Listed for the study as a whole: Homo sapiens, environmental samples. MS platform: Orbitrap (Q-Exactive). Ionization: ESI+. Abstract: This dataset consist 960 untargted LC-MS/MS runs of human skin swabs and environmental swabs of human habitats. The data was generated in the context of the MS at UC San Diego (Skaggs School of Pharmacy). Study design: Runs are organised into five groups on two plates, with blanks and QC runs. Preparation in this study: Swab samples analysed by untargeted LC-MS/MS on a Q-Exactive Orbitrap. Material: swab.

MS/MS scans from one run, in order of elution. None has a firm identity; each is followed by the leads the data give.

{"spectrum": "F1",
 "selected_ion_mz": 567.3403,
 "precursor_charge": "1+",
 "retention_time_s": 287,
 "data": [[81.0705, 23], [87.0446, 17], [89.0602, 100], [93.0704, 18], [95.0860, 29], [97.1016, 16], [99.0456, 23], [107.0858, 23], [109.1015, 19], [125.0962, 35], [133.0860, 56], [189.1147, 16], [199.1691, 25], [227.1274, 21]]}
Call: Small ions: 133.0860 C6H13O3+, 125.0962 C8H13O+, 109.1015 C8H13+, 107.0858 C8H11+, 97.1016 C7H13+, 95.0860 C7H11+, 93.0704 C7H9+, 89.0602 C4H9O2+, 87.0446 C4H7O2+, 81.0705 C6H9+. Candidate ion formulas, none certain: C26H52N2O9P+, score 0.18.

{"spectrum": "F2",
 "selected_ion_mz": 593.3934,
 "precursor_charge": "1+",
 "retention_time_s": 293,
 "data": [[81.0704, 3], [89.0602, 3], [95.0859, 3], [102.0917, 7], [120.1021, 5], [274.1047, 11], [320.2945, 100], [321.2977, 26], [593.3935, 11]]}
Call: Small ions: 120.1021 C5H14NO2+, 102.0917 C5H12NO+.

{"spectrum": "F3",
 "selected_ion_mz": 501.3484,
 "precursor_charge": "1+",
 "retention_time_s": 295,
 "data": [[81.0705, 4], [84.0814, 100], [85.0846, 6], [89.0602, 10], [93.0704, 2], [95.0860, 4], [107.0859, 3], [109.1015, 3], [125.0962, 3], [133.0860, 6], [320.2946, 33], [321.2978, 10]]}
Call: Small ions: 133.0860 C6H13O3+, 89.0602 C4H9O2+, 84.0814 C5H10N+.

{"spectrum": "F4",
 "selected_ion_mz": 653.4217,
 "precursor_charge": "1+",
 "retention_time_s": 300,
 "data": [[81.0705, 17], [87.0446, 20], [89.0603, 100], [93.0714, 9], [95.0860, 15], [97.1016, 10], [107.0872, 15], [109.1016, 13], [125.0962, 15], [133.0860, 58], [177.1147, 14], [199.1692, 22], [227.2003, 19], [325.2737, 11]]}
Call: Small ions: 133.0860 C6H13O3+, 125.0962 C8H13O+, 109.1016 C8H13+, 97.1016 C7H13+, 95.0860 C7H11+, 89.0603 C4H9O2+, 87.0446 C4H7O2+, 81.0705 C6H9+.

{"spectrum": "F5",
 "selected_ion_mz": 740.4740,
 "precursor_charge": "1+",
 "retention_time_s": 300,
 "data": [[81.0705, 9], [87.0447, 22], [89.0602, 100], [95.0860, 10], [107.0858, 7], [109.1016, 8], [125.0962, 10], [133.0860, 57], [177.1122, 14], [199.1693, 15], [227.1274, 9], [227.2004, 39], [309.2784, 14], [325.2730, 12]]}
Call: Small ions: 133.0860 C6H13O3+, 125.0962 C8H13O+, 109.1016 C8H13+, 107.0858 C8H11+, 95.0860 C7H11+, 89.0602 C4H9O2+, 87.0447 C4H7O2+, 81.0705 C6H9+. Candidate ion formulas, none certain: C43H66NO9+, score 0.33.

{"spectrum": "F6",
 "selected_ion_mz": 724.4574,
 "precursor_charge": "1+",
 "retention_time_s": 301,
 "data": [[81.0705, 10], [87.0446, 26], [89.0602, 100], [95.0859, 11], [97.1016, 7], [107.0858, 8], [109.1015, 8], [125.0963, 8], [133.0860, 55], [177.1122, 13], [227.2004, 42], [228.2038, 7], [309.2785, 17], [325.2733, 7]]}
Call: Small ions: 133.0860 C6H13O3+, 125.0963 C8H13O+, 109.1015 C8H13+, 107.0858 C8H11+, 97.1016 C7H13+, 95.0859 C7H11+, 89.0602 C4H9O2+, 87.0446 C4H7O2+, 81.0705 C6H9+.

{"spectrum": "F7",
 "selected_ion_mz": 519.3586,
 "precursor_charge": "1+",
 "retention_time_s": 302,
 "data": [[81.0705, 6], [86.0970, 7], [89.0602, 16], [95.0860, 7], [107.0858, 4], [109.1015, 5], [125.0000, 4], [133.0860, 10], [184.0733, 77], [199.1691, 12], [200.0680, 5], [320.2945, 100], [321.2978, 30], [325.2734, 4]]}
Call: Small ions: 133.0860 C6H13O3+, 95.0860 C7H11+, 89.0602 C4H9O2+, 86.0970 C5H12N+, 81.0705 C6H9+.

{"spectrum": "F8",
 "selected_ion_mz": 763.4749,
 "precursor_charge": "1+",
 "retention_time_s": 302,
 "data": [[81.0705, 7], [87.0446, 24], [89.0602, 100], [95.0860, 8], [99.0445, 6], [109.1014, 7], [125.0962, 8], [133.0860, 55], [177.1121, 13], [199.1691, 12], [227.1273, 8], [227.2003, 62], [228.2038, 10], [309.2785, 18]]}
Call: Small ions: 133.0860 C6H13O3+, 125.0962 C8H13O+, 109.1014 C8H13+, 99.0445 C5H7O2+, 95.0860 C7H11+, 89.0602 C4H9O2+, 87.0446 C4H7O2+, 81.0705 C6H9+.

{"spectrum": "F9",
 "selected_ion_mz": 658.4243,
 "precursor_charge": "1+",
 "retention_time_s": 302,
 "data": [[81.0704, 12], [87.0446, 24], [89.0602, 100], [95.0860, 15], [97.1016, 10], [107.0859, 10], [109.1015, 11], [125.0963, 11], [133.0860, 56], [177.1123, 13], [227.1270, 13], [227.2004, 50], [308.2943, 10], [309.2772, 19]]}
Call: Small ions: 133.0860 C6H13O3+, 125.0963 C8H13O+, 109.1015 C8H13+, 107.0859 C8H11+, 97.1016 C7H13+, 95.0860 C7H11+, 89.0602 C4H9O2+, 87.0446 C4H7O2+, 81.0704 C6H9+.

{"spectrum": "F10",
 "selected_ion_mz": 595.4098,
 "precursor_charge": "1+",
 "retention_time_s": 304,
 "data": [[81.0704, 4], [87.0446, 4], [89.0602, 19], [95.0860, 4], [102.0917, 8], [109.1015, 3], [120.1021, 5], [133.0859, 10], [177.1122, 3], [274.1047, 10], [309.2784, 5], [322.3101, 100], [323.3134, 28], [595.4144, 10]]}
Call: Small ions: 133.0859 C6H13O3+, 120.1021 C5H14NO2+, 102.0917 C5H12NO+, 89.0602 C4H9O2+.

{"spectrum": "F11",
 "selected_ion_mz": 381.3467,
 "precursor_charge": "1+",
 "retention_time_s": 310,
 "data": [[81.0704, 2], [320.2945, 100, "C21H38NO+"], [321.2977, 28], [322.3009, 2], [381.3470, 10, "C23H45N2O2+ precursor"]]}
Call: Tentatively CCCCCC=CCC=CCCCCCCCC(=O)NCCC[N+](C)(C)[O-] or a related isomer (C23H44N2O2, [M+H]+).
Chance of each structure for C23H44N2O2 [M+H]+: CCCCCC=CCC=CCCCCCCCC(=O)NCCC[N+](C)(C)[O-] (0.66); none of these (0.34)

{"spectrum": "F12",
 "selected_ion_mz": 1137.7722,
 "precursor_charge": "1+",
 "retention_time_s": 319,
 "data": [[81.0704, 6, "C6H9+"], [83.0860, 8, "C6H11+"], [87.0445, 13, "C4H7O2+"], [89.0602, 45, "C4H9O2+"], [95.0859, 7, "C7H11+"], [97.1015, 6, "C7H13+"], [109.1014, 4, "C8H13+"], [117.0911, 3], [131.0703, 3], [133.0859, 29, "C6H13O3+"], [177.1120, 7, "C8H17O4+"], [309.2783, 100, "C20H37O2+"], [310.2816, 22], [353.3044, 3]]}
Call: Tentatively CCCCCCCCCCOCCOCCOCCOCCOCCOCCOCCOCCOCC(=O)O or a related isomer (C28H56O11, [2M+H]+). Another ion of the same compound would help confirm this.

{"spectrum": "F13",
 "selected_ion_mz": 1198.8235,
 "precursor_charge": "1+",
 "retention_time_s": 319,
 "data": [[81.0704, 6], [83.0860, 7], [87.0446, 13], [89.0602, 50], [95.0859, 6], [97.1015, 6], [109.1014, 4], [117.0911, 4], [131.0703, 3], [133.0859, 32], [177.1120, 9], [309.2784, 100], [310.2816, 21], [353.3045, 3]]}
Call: Small ions: 97.1015 C7H13+, 95.0859 C7H11+, 89.0602 C4H9O2+, 87.0446 C4H7O2+, 83.0860 C6H11+, 81.0704 C6H9+.

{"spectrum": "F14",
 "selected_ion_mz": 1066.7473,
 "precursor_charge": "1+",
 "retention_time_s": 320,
 "data": [[81.0704, 5, "C6H9+"], [83.0861, 8, "C6H11+"], [87.0446, 10, "C4H7O2+"], [89.0602, 46, "C4H9O2+"], [95.0859, 7, "C7H11+"], [97.1016, 7, "C7H13+"], [109.1014, 4, "C8H13+"], [121.1014, 3], [133.0860, 31, "C6H13O3+"], [177.1120, 9, "C8H17O4+"], [265.2523, 3], [309.2785, 100, "C20H37O2+"], [310.2818, 21], [353.3045, 3]]}
Call: C52H108NO20+; most likely C26H52O10 as [2M+NH4]+. No structure assigned. Another ion of the same compound would help confirm this.

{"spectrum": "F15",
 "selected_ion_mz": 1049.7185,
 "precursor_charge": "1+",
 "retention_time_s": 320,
 "data": [[81.0704, 6, "C6H9+"], [83.0861, 10, "C6H11+"], [87.0446, 12, "C4H7O2+"], [89.0602, 49, "C4H9O2+"], [95.0859, 8, "C7H11+"], [97.1016, 8, "C7H13+"], [109.1014, 4, "C8H13+"], [117.0912, 3], [121.1013, 3], [133.0859, 31, "C6H13O3+"], [177.1120, 7, "C8H17O4+"], [265.2520, 3], [309.2785, 100, "C20H37O2+"], [310.2817, 21]]}
Call: Tentatively CCCCCCCCCCOCCOCCOCCOCCOCCOCCOCCOCC(=O)O or a related isomer (C26H52O10, [2M+H]+). Another ion of the same compound would help confirm this.

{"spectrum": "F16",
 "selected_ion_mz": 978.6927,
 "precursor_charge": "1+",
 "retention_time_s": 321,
 "data": [[81.0704, 6, "C6H9+"], [83.0860, 8, "C6H11+"], [87.0445, 8, "C4H7O2+"], [89.0602, 44, "C4H9O2+"], [95.0859, 7, "C7H11+"], [97.1015, 6, "C7H13+"], [109.1014, 4], [121.1013, 3], [133.0859, 28, "C6H13O3+"], [177.1120, 8, "C8H17O4+"], [309.2784, 100, "C20H37O2+"], [310.2816, 22], [327.2887, 3], [353.3044, 3]]}
Call: Tentative composition C48H100NO18+. Another ion of the same compound would help confirm this.

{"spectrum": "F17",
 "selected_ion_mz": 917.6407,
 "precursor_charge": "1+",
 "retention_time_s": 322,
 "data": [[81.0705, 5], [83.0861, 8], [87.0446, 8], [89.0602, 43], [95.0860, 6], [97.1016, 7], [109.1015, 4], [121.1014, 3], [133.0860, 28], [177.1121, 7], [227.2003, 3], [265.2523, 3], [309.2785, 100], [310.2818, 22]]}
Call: Small ions: 133.0860 C6H13O3+, 97.1016 C7H13+, 95.0860 C7H11+, 89.0602 C4H9O2+, 87.0446 C4H7O2+, 83.0861 C6H11+, 81.0705 C6H9+.

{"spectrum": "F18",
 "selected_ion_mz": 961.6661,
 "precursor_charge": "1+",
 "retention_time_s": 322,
 "data": [[81.0704, 5, "C6H9+"], [83.0861, 8, "C6H11+"], [87.0446, 9, "C4H7O2+"], [89.0602, 42, "C4H9O2+"], [95.0860, 6, "C7H11+"], [97.1016, 7, "C7H13+"], [109.1014, 4], [117.0912, 2], [121.1013, 2], [133.0860, 27, "C6H13O3+"], [177.1121, 7, "C8H17O4+"], [309.2785, 100, "C20H37O2+"], [310.2818, 23], [353.3048, 2]]}
Call: C48H97O18+; most likely C24H48O9 as [2M+H]+. No structure assigned. Another ion of the same compound would help confirm this.

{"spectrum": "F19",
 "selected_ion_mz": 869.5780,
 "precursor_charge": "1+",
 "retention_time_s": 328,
 "data": [[81.0705, 2, "C6H9+"], [83.0861, 1, "C6H11+"], [87.0446, 6, "C4H7O2+"], [89.0602, 19, "C4H9O2+"], [95.0859, 2, "C7H11+"], [109.1015, 2, "C8H13+"], [121.1014, 1, "C9H13+"], [133.0859, 11, "C6H13O3+"], [177.1121, 3, "C8H17O4+"], [281.2472, 5, "C18H33O2+"], [283.2632, 3, "C18H35O2+"], [307.2630, 2, "C20H35O2+"], [309.2784, 5, "C20H37O2+"], [869.5803, 100, "C42H86NaO16+ precursor"]]}
Call: C42H86NaO16+; most likely C42H86O16 as [M+Na]+. No structure assigned. Class: Organooxygen compounds. Another ion of the same compound would help confirm this.

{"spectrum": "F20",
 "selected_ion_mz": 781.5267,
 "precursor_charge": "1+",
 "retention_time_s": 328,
 "data": [[81.0704, 2, "C6H9+"], [83.0860, 1, "C6H11+"], [87.0445, 3, "C4H7O2+"], [89.0602, 14, "C4H9O2+"], [95.0860, 2, "C7H11+"], [101.0600, 1, "C5H9O2+"], [109.1014, 1, "C8H13+"], [121.1012, 1, "C9H13+"], [133.0859, 8, "C6H13O3+"], [177.1121, 2, "C8H17O4+"], [281.2471, 4, "C18H33O2+"], [283.2626, 4, "C18H35O2+"], [309.2782, 2, "C20H37O2+"], [781.5276, 100, "C38H78NaO14+ precursor"]]}
Call: C38H78NaO14+; most likely C38H78O14 as [M+Na]+. No structure assigned. Another ion of the same compound would help confirm this.

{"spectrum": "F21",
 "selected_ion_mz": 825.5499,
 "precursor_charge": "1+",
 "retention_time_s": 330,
 "data": [[81.0705, 7, "C6H9+"], [83.0860, 5, "C6H11+"], [87.0446, 16, "C4H7O2+"], [89.0602, 55, "C4H9O2+"], [95.0860, 7, "C7H11+"], [109.1015, 5, "C8H13+"], [121.1013, 4, "C9H13+"], [133.0860, 32, "C6H13O3+"], [177.1121, 9, "C8H17O4+"], [281.2470, 7, "C18H33O2+"], [283.2628, 21, "C18H35O2+"], [295.2629, 5, "C19H35O2+"], [309.2785, 13, "C20H37O2+"], [825.5541, 100, "C40H82NaO15+ precursor"]]}
Call: C40H82NaO15+; most likely C40H82O15 as [M+Na]+. No structure assigned. Class: Organooxygen compounds. Another ion of the same compound would help confirm this.

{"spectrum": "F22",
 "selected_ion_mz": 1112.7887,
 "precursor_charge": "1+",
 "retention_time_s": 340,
 "data": [[83.0861, 4], [85.1018, 15, "C6H13+"], [87.0446, 24, "C4H7O2+"], [89.0602, 100, "C4H9O2+"], [90.0635, 4], [97.1017, 4, "C7H13+"], [117.0913, 14, "C6H13O2+"], [131.0704, 5, "C6H11O3+"], [133.0860, 55, "C6H13O3+"], [134.0893, 3], [161.1172, 3], [175.0966, 3], [177.1121, 17, "C8H17O4+"], [285.2785, 4]]}
Call: Tentatively CCCCCCCCCCCCCCOCCOCCOCCOCCOCCOCCOCCOCCOCCOCCOCCOCCOCCOCCOCCOCCOCCOCCOCCOCCO or a related isomer (C54H110O21, [M+NH4]+). Class: Organooxygen compounds.
Chance of each structure for C54H110O21 [M+NH4]+: CCCCCCCCCCCCCCOCCOCCOCCOCCOCCOCCOCCOCCOCCOCCOCCOCCOCCOCCOCCOCCOCCOCCOCCOCCO (0.68); none of these (0.32)

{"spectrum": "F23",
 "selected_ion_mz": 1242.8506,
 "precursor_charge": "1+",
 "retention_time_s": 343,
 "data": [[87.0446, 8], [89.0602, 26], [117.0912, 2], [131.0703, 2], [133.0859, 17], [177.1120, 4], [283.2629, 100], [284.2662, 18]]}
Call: Small ions: 133.0859 C6H13O3+, 89.0602 C4H9O2+, 87.0446 C4H7O2+.

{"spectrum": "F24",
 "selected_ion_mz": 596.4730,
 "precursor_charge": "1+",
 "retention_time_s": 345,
 "data": [[87.0446, 3], [89.0602, 100], [90.0635, 4], [133.0860, 68], [134.0893, 5], [177.1121, 21], [195.1227, 5, "C8H19O5+"], [239.1487, 9, "C10H23O6+"], [283.1749, 67, "C12H27O7+"], [283.2606, 3], [284.1782, 10]]}
Call: C31H66NO9+; most likely C31H62O9 as [M+NH4]+. No structure assigned. Class: Carboxylic acids and derivatives.
Chance of each structure for C31H62O9 [M+NH4]+: CCCCCCCCCCCCCCCOCCOCCOCCOCCOCCOCCOCCOC(C)=O (0.09); CCCCCCCCCCCCCCCOCCOCCOCCOCCOCCOCCOCCC(=O)OC (0.05); none of these (0.86)

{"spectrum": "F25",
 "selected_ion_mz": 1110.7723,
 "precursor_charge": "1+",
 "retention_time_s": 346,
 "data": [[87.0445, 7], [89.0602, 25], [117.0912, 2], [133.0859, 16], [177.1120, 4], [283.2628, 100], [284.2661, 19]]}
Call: Small ions: 133.0859 C6H13O3+, 89.0602 C4H9O2+, 87.0445 C4H7O2+.

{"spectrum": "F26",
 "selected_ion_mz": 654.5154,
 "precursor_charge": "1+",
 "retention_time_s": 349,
 "data": [[87.0446, 6, "C4H7O2+"], [89.0602, 100], [90.0635, 5], [133.0859, 81], [134.0892, 5], [177.1120, 23], [221.1382, 4], [239.1484, 4, "C10H23O6+"], [283.1748, 6, "C12H27O7+"], [283.2627, 5, "C18H35O2+"], [311.2940, 13, "C20H39O2+"], [312.2975, 3], [327.2009, 50, "C14H31O8+"], [328.2044, 8]]}
Call: C34H72NO10+; most likely C34H68O10 as [M+NH4]+. No structure assigned.

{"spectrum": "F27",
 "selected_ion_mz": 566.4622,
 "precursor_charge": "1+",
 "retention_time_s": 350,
 "data": [[87.0446, 3], [89.0602, 98], [90.0635, 4], [107.0706, 3], [133.0860, 75], [134.0893, 5], [151.0965, 7, "C6H15O4+"], [177.1120, 13], [195.1227, 10, "C8H19O5+"], [239.1487, 100, "C10H23O6+"], [240.1521, 13], [283.2628, 3], [311.2940, 6, "C20H39O2+"]]}
Call: C30H64NO8+; most likely C30H60O8 as [M+NH4]+. No structure assigned.

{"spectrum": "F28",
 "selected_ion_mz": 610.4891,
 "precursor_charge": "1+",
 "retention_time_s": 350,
 "data": [[87.0446, 5, "C4H7O2+"], [89.0602, 100], [90.0635, 5], [133.0860, 69], [134.0893, 5], [177.1121, 21], [195.1225, 5, "C8H19O5+"], [239.1487, 7, "C10H23O6+"], [283.1749, 69, "C12H27O7+"], [283.2615, 6], [284.1782, 11], [309.2781, 2], [311.2938, 9, "C20H39O2+"], [312.2972, 2]]}
Call: Tentative composition C32H68NO9+.

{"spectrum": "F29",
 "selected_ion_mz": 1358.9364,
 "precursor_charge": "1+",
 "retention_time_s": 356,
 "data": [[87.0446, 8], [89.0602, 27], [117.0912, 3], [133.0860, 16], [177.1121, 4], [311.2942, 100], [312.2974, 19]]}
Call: Small ions: 133.0860 C6H13O3+, 89.0602 C4H9O2+, 87.0446 C4H7O2+.
